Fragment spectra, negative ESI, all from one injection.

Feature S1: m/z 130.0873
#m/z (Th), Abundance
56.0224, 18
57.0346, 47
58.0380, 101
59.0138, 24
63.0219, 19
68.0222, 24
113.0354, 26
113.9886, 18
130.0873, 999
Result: The ion is C6H12NO2-. It comes off at 280 s. Collision energy 20.

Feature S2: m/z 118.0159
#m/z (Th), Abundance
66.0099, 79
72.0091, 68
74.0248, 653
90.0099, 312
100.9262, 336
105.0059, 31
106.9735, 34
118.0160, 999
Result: Small ions: 74.0248 C2H4NO2-, 72.0091 C2H2NO2-. Commonly read as 74.0248 (glycinate), though other structures fit. No confident formula. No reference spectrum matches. The spectrum may be mixed. It comes off at 281 s. Collision energy 40.

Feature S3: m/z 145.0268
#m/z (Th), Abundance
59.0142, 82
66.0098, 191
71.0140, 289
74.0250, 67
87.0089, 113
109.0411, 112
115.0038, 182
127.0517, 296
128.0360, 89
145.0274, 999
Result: Best ion formula, uncertain: C5HN6-. This spectrum alone may not be enough to confirm it. The spectrum may be mixed. It comes off at 282 s. Collision energy 40.

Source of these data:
MS platform: Thermo Orbitrap Exploris 120
Run type: pooled QC
Sample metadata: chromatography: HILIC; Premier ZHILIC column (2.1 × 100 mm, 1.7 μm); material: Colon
Study: In Vivo Metabolic Flux Analysis of Glycolysis and the Pentose Phosphate Pathway Using U-¹³C-Glucose Stable Isotope Tracing
Repository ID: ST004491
